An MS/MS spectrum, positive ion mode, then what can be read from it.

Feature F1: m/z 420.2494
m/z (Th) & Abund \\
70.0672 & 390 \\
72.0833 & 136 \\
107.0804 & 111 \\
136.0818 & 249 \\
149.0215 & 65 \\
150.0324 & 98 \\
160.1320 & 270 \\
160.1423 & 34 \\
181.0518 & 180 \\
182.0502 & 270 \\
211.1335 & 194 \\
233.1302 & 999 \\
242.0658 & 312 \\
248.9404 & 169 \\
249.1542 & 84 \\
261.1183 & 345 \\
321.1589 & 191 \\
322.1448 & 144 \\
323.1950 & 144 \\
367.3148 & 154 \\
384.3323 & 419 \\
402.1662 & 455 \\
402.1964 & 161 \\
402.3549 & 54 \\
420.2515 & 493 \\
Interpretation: Ion formula probably C22H34N3O5+. RT 917 s.

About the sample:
Source given for the study: vinegar
MS platform: Agilent 5977B,  TripleTOF5600
Material: commercial vinegar
Project: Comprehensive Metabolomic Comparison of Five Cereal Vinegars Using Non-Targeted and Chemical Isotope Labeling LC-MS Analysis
